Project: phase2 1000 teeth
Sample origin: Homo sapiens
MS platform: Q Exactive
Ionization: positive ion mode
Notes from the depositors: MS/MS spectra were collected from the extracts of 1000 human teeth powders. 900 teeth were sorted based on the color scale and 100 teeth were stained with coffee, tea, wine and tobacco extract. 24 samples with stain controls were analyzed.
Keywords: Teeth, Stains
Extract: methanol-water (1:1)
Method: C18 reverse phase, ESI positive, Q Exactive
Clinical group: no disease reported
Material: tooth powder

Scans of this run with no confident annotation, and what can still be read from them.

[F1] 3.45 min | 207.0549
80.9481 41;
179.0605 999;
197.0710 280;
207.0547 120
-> [M+H-H2O]+ of C13H8N2O2, probably phenazine-1-carboxylic acid, O=C(O)c1cccc2nc3ccccc3nc12.
Ranked candidates for C13H8N2O2 [M+H-H2O]+: phenazine-1-carboxylic acid, O=C(O)c1cccc2nc3ccccc3nc12, p=88% | something else, p=12%
Peak formulas, by exact mass: 179.0605 = C12H7N2+ loss of CO | 207.0547 = C13H7N2O+ precursor

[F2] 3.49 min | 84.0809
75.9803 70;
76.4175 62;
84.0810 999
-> Ion formula probably C5H10N+. This scan alone may not settle the call.

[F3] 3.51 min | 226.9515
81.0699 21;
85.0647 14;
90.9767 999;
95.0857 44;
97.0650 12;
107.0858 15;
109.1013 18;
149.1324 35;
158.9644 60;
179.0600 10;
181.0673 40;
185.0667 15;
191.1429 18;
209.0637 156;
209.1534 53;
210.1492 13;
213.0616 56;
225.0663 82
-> Probably not a sample metabolite as such: salt cluster ion, C3HO4F3Na3+.

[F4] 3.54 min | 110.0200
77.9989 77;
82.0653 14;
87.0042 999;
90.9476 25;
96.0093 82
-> Probably not a sample metabolite as such: magnesium adduct ion, MgC2H4N3O+. This scan alone may not settle the call.

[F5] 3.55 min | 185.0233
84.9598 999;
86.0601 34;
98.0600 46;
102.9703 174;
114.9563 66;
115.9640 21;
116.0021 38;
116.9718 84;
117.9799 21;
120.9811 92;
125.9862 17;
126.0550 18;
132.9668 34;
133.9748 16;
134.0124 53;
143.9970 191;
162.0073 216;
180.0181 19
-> Probably not a sample metabolite as such: calcium adduct ion, CaC5H9N2O3+.

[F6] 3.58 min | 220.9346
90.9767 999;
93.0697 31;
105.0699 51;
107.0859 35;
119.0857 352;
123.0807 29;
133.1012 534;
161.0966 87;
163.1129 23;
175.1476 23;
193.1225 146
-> No annotation.

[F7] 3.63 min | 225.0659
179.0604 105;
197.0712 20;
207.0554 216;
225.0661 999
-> [M+H]+ of C13H8N2O2, probably phenazine-1-carboxylic acid, O=C(O)c1cccc2nc3ccccc3nc12. Likely class: Diazanaphthalenes.
Ranked candidates for C13H8N2O2 [M+H]+: phenazine-1-carboxylic acid, O=C(O)c1cccc2nc3ccccc3nc12, p=90% | something else, p=10%
Peak formulas, by exact mass: 179.0604 = C12H7N2+ loss of CH2O2 | 197.0712 = C12H9N2O+ loss of CO | 207.0554 = C13H7N2O+ loss of H2O | 225.0661 = C13H9N2O2+ precursor

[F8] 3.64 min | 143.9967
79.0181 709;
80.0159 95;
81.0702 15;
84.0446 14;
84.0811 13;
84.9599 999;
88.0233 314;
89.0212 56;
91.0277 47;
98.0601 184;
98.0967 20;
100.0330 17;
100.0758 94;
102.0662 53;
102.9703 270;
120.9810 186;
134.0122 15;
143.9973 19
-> Probably not a sample metabolite as such: calcium adduct ion, CaC3H6NO3+.

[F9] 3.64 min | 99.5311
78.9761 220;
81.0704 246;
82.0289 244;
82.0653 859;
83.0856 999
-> Unassigned.

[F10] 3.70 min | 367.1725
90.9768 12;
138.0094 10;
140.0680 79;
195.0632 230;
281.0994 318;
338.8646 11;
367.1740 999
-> Ion formula probably C17H28NaO7+.
Peak formulas, by exact mass: 195.0632 = C8H12NaO4+ | 281.0994 = C12H18NaO6+ loss of C5H10O | 367.1740 = C17H28NaO7+ precursor

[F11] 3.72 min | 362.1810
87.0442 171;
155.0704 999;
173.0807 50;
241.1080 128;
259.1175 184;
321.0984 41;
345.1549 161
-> [M+NH4]+ of C16H24O8; best candidate, uncertain: CC1CC(=O)OC(C)CC(=O)OC(C)CC(=O)OC(C)CC(=O)O1.
Ranked candidates for C16H24O8 [M+NH4]+: CC1CC(=O)OC(C)CC(=O)OC(C)CC(=O)OC(C)CC(=O)O1, p=60% | something else, p=40%
Peak formulas, by exact mass: 87.0442 = C4H7O2+ | 155.0704 = C8H11O3+ | 173.0807 = C8H13O4+ | 241.1080 = C12H17O5+ | 259.1175 = C12H19O6+ | 345.1549 = C16H25O8+ loss of NH3

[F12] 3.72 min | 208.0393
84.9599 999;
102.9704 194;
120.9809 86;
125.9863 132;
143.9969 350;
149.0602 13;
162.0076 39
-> Probably not a sample metabolite as such: calcium adduct ion, CaC7H10N3O2+.

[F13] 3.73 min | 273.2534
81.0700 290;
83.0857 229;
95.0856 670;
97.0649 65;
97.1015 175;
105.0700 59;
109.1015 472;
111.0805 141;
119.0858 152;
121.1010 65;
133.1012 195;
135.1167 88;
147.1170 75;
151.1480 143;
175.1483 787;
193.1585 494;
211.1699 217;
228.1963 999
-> Precursor loses C2H7N to 228.1963. Fragments with one fitting formula: 151.1480 C11H19+, 97.1015 C7H13+, 83.0857 C6H11+. Tentative formulas, best first: C15H33N2O2+ 0.12.

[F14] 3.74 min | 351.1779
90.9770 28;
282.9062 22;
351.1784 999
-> The ion is C17H28NaO6+. Another ion of the same compound would help confirm this.

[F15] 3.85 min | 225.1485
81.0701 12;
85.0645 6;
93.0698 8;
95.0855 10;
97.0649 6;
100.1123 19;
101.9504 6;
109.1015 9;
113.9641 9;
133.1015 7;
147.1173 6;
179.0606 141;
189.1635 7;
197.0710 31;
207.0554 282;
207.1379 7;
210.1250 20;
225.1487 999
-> The ion is C13H21O3+. This scan alone may not settle the call.
